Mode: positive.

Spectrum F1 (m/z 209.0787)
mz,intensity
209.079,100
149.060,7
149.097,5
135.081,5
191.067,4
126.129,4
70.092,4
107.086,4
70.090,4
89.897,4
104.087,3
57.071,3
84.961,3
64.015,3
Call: Best ion formula, uncertain: C9H14NaO4+. May be an in-source fragment.

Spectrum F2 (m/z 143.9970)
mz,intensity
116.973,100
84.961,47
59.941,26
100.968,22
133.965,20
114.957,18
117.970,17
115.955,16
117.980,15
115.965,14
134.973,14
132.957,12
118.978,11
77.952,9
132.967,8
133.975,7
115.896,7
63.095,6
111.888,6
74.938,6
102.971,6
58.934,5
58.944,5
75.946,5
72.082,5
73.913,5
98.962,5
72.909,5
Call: Reads as inorganic or metal-containing ion.

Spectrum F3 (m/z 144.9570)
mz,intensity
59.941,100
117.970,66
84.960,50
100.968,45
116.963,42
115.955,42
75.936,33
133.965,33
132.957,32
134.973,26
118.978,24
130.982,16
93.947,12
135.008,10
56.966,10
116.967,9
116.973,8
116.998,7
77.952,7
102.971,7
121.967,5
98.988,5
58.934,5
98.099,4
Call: Reads as inorganic or metal-containing ion.

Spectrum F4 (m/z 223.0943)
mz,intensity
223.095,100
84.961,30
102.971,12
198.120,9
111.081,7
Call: Best ion formula, uncertain: C10H16NaO4+.

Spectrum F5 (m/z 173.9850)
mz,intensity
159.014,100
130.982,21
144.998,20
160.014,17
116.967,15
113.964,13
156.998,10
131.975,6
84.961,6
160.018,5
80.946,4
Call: Reads as inorganic or metal-containing ion.

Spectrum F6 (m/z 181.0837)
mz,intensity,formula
123.042,100,C5H8NaO2+
181.084,59,C8H14NaO3+ (precursor)
84.961,18,
159.014,13,
123.081,13,C8H11O+
149.024,8,
121.066,6,C8H9O+
158.018,6,
107.086,6,C8H11+
163.039,5,
56.966,4,
Call: Best ion formula, uncertain: C8H14NaO3+.
Structure candidates for C8H14O3 [M+Na]+, most likely first: 1-hydroxypropyl 2-methylbut-2-enoate, CC=C(C)C(=O)OC(O)CC: 0.27 | 4-hydroxy-4-methylheptane-2,6-dione, CC(=O)CC(C)(O)CC(C)=O: 0.09 | 1-hydroxypropyl 3-methylbut-2-enoate, CCC(O)OC(=O)C=C(C)C: 0.07 | 6-hydroxy-6-methylheptane-2,4-dione, CC(=O)CC(=O)CC(C)(C)O: 0.06 | other: 0.51

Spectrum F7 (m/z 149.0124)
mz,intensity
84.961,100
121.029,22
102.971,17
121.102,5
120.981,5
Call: Neutral losses: C2H6O to 102.971. No confident formula. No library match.

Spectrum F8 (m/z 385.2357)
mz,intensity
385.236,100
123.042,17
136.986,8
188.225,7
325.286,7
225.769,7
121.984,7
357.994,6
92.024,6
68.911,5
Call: Best ion formula, uncertain: C22H34NaO4+.

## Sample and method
Instrument: Q Exactive
This injection: material: chemical standards for GNPS library; run type: standard
Title: MSMS-Chooser - GNPS00007
